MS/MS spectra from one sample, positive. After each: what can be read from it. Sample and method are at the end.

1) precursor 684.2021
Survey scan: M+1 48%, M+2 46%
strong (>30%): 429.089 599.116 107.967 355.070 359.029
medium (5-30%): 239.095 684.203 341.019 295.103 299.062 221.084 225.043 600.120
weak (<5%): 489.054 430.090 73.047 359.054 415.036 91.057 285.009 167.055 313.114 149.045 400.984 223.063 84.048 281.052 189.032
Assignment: Likely siloxane background ion. tR 2.7 min. CE 23.

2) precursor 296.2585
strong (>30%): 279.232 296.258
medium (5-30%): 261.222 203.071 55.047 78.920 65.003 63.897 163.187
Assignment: Ion formula C18H34NO2+; adduct and structure open. tR 2.7 min. CE 23.

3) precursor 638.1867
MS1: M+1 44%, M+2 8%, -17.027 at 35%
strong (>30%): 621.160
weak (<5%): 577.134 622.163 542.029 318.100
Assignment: Tentative composition C32H32NO13+. tR 2.7 min. CE 23.
Assigned peaks: 621.160: C32H29O13+

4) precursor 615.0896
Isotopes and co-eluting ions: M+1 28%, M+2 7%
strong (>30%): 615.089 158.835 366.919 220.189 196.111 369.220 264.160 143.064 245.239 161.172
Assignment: Tentative composition C30H24KO12+. Another ion of the same compound would help confirm this. Some main peaks are unassigned, so the spectrum may be mixed. tR 2.6 min. CE 23.

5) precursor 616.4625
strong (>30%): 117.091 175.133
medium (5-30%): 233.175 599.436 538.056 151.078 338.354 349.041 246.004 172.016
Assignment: [M+NH4]+ of C30H62O11; probably PPG (10), CC(O)COC(C)COC(C)COC(C)COC(C)COC(C)COC(C)COC(C)COC(C)COC(C)CO or a near isomer. A better scan would help confirm this. The spectrum may be mixed. tR 2.7 min. CE 23.
Chance of each structure for C30H62O11 [M+NH4]+: PPG (10), CC(O)COC(C)COC(C)COC(C)COC(C)COC(C)COC(C)COC(C)COC(C)COC(C)CO (31%) | none of these (69%)
Assigned peaks: 599.436: C30H63O11+ | 233.175: C12H25O4+ | 175.133: C9H19O3+ | 117.091: C6H13O2+

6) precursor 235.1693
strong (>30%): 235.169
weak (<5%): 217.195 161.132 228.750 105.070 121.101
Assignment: Tentative composition C15H23O2+. tR 2.6 min. CE 23.

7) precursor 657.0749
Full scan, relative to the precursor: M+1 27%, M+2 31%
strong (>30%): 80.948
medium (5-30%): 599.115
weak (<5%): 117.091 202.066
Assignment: Likely inorganic or metal-containing ion. A better scan would help confirm this. tR 2.7 min. CE 23.

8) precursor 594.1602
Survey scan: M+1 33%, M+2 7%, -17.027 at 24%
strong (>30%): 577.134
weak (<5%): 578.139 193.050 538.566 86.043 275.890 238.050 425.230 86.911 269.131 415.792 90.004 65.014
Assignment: Tentative composition C30H28NO12+. tR 2.7 min. CE 23.
Assigned peaks: 577.134: C30H25O12+

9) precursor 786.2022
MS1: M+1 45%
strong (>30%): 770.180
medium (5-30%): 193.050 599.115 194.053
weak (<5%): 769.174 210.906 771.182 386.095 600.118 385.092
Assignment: Tentative composition C40H36NO16+. A better scan would help confirm this. tR 2.6 min. CE 23.

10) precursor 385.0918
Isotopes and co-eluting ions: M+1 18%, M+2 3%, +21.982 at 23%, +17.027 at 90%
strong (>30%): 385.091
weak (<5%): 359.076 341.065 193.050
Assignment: [M+H]+ of C20H16O8; best candidate, uncertain: O=C1OCCOC(=O)c2ccc(cc2)C(=O)OCCOC(=O)c2ccc1cc2. tR 2.6 min. CE 23.
Chance of each structure for C20H16O8 [M+H]+: O=C1OCCOC(=O)c2ccc(cc2)C(=O)OCCOC(=O)c2ccc1cc2 (63%) | O=C1OCCOC(=O)c2cccc(c2)C(=O)OCCOC(=O)c2cccc1c2 (5%) | none of these (32%)
Assigned peaks: 385.091: C20H17O8+ precursor | 359.076: C18H15O8+ | 341.065: C18H13O7+ | 193.050: C10H9O4+

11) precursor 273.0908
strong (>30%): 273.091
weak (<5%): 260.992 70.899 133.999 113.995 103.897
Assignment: Tentative composition C19H13O2+. A better scan would help confirm this. tR 2.7 min. CE 23.

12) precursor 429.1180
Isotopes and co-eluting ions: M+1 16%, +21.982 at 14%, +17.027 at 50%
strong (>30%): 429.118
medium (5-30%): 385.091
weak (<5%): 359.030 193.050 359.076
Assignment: Likely siloxane background ion. A better scan would help confirm this. tR 2.6 min. CE 23.

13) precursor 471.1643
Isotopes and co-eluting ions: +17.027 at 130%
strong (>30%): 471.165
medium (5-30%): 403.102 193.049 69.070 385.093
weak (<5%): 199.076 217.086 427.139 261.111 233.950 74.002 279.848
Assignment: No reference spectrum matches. No confident formula. Losses from the precursor: C5H8 to 403.102. tR 2.6 min. CE 23.

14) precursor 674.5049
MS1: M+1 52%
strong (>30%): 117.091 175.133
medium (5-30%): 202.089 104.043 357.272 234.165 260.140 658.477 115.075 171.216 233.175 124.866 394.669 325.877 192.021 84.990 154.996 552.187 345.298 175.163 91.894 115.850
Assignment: Tentative composition C33H72NO12+. A better scan would help confirm this. tR 2.6 min. CE 23.

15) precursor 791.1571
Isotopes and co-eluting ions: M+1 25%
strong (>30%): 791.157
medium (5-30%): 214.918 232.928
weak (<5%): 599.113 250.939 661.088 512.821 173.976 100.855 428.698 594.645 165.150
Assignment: Tentative composition C40H32NaO16+. Another ion of the same compound would help confirm this. tR 2.6 min. CE 23.

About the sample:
Organism or sample type: Homo sapiens
Acquired on: Thermo Orbitrap Exploris 240
Strain: HFF-hTERT fibroblasts
Material: cultured fibroblast cells
Treatment: mock infection
Time: 24 hours post infection
This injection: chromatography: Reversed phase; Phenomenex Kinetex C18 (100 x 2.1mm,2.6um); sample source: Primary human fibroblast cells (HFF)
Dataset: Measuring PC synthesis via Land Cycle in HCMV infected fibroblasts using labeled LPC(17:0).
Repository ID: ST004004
